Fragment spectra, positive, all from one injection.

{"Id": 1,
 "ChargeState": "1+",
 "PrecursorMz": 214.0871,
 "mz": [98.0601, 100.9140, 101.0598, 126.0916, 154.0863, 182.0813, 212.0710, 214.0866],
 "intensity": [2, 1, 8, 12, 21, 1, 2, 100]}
Ion formula probably C13H12NO2+. Elutes at 91 s.

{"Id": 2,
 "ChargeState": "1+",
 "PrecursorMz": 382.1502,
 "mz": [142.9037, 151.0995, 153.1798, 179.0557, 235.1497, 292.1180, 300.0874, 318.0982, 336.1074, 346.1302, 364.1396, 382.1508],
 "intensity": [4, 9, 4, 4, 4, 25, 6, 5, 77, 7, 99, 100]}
C18H24NO8+; most likely C18H23NO8 as [M+H]+. No structure assigned. Confidence 0.83. Elutes at 88 s.
Peak formulas, by exact mass: 179.0557: C6H11O6+ | 292.1180: C15H18NO5+ loss of C3H6O3 | 300.0874: C16H14NO5+ loss of C2H10O3 | 318.0982: C16H16NO6+ loss of C2H8O2 | 336.1074: C16H18NO7+ loss of C2H6O | 346.1302: C18H20NO6+ loss of 2 H2O | 364.1396: C18H22NO7+ loss of H2O | 382.1508: precursor

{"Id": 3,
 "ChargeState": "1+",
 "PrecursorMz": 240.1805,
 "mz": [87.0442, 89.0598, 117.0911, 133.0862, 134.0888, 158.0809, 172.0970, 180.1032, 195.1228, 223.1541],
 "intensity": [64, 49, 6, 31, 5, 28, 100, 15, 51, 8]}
Ion formula probably C10H26NO5+. The call may need more than this one scan. Elutes at 111 s.

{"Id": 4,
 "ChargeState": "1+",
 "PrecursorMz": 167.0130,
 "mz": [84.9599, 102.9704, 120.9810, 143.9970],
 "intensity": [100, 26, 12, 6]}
Reads as inorganic or metal-containing ion. Confidence 0.80. Elutes at 107 s.

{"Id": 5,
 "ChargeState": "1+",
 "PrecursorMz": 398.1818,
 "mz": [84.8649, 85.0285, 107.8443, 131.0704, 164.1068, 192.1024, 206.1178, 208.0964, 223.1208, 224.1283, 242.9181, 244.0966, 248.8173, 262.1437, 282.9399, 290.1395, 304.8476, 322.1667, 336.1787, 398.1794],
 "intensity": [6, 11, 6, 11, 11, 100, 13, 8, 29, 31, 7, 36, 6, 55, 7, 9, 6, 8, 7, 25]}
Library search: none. Ranked ion formulas (unconfirmed): C19H28NO8+ (score 0.36, explains 72%). Elutes at 97 s.

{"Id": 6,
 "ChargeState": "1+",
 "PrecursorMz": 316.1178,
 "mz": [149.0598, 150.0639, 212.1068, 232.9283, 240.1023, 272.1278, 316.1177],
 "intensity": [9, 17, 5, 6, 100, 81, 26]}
Ion formula probably C17H18NO5+. Confidence 0.52. Elutes at 110 s.
Peak formulas, by exact mass: 149.0598: C9H9O2+ loss of C8H9NO3 | 212.1068: C14H14NO+ loss of C3H4O4 | 240.1023: C15H14NO2+ loss of C2H4O3 | 272.1278: C16H18NO3+ loss of CO2 | 316.1177: precursor

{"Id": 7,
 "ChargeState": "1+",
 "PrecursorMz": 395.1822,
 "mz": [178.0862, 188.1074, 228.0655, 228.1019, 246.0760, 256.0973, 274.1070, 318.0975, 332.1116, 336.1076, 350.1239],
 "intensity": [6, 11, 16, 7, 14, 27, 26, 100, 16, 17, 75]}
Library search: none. No confident formula. Precursor loses C2H7N to 350.1239, C3H9N to 336.1076. Elutes at 89 s.

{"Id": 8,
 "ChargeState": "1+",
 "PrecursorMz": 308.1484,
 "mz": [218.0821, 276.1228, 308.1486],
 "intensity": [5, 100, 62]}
C16H22NO5+; most likely C16H21NO5 as [M+H]+. No structure assigned. Confidence 0.74. Elutes at 116 s.
Peak formulas, by exact mass: 218.0821: C12H12NO3+ loss of C4H10O2 | 276.1228: C15H18NO4+ loss of CH4O | 308.1486: precursor

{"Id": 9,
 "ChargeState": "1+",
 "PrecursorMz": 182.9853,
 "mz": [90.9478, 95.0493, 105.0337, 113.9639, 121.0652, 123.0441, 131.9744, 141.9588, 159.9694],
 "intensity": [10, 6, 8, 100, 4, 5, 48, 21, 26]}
Reads as inorganic or metal-containing ion. Confidence 0.80. Elutes at 107 s.

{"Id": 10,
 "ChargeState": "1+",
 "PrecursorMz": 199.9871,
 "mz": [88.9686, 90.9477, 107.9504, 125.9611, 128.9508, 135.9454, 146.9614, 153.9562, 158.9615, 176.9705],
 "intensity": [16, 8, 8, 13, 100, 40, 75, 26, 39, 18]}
Reads as inorganic or metal-containing ion. Confidence 0.80. Elutes at 99 s.

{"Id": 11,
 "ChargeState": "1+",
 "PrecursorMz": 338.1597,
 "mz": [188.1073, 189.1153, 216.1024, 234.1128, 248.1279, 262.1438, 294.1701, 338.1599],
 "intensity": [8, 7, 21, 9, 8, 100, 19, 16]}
Ion formula probably C17H24NO6+. Confidence 0.85. Elutes at 96 s.
Peak formulas, by exact mass: 188.1073: C12H14NO+ loss of C5H10O5 | 216.1024: C13H14NO2+ loss of C4H10O4 | 234.1128: C13H16NO3+ loss of C4H8O3 | 248.1279: C14H18NO3+ loss of C3H6O3 | 262.1438: C15H20NO3+ loss of C2H4O3 | 294.1701: C16H24NO4+ loss of CO2 | 338.1599: precursor

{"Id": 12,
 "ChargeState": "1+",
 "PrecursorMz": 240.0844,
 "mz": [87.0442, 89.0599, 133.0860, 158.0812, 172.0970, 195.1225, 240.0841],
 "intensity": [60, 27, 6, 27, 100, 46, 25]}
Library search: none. No confident formula. Elutes at 112 s.

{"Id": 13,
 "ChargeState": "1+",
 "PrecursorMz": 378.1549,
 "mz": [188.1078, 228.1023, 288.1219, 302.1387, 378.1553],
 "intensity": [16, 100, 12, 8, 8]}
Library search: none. Ranked ion formulas (unconfirmed): C19H24NO7+ (score 0.75, explains 95%). Under C19H24NO7+: fragment formulas: 302.1387 C17H20NO4+, 288.1219 C16H18NO4+, 228.1023 C14H14NO2+, 188.1078 C12H14NO+. Elutes at 98 s.

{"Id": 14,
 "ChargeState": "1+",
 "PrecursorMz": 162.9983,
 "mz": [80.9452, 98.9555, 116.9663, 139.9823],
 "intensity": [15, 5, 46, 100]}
Reads as inorganic or metal-containing ion. Confidence 0.80. Elutes at 102 s.

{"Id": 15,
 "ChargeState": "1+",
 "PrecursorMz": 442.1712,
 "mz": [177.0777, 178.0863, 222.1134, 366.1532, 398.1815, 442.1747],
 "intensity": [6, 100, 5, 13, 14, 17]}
Ion formula probably C20H28NO10+. Confidence 0.68. Elutes at 108 s.
Peak formulas, by exact mass: 178.0863: C10H12NO2+ | 222.1134: C12H16NO3+ | 398.1815: C19H28NO8+ loss of CO2 | 442.1747: precursor

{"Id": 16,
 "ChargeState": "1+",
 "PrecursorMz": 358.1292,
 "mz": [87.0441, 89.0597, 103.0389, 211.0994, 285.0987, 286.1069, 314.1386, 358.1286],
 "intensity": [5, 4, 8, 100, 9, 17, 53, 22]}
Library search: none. Ranked ion formulas (unconfirmed): C19H20NO6+ (score 0.79, explains 86%). Top candidate: [M+H]+ of C19H19NO6. Under C19H20NO6+: peaks explained: 314.1386 C18H20NO4+, 286.1069 C16H16NO4+, 103.0389 C4H7O3+, 89.0597 C4H9O2+, 87.0441 C4H7O2+. Precursor loses CO2 to 314.1386. Elutes at 110 s.

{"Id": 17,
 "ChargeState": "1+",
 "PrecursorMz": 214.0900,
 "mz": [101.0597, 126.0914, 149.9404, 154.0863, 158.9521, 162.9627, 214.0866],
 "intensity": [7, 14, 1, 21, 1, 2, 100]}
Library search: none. Ranked ion formulas (unconfirmed): C10H16NO2S+ (score 0.81, explains 76%). Top candidate: [M+H]+ of C10H15NO2S. Under C10H16NO2S+: fragments: 154.0863 C8H12NO2+, 126.0914 C7H12NO+, 101.0597 C5H9O2+. Elutes at 96 s.

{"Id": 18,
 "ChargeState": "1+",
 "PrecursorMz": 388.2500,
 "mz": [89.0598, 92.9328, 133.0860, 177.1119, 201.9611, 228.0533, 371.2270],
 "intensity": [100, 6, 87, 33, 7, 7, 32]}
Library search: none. Ranked ion formulas (unconfirmed): C20H38NO4S+ (score 0.65, explains 80%). Elutes at 115 s.

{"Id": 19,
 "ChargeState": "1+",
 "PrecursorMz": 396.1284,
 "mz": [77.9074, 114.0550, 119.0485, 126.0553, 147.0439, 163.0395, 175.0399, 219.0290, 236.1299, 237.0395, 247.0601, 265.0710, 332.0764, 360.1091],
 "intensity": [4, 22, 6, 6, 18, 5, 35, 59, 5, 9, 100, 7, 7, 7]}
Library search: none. Ranked ion formulas (unconfirmed): C18H22NO9+ (score 0.67, explains 96%). Under C18H22NO9+: fragment formulas: 360.1091 C18H18NO7+, 332.0764 C16H14NO7+, 265.0710 C13H13O6+, 247.0601 C13H11O5+, 237.0395 C11H9O6+, 236.1299 C13H18NO3+, 219.0290 C11H7O5+, 175.0399 C10H7O3+, 163.0395 C9H7O3+, 147.0439 C9H7O2+, 119.0485 C8H7O+. Elutes at 114 s.

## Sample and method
MS platform: Q-Exactive
Preparation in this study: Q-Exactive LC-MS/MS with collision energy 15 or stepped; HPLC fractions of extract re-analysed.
This injection: run type: pooled QC
Project: Methylobacter Natural Product Discovery
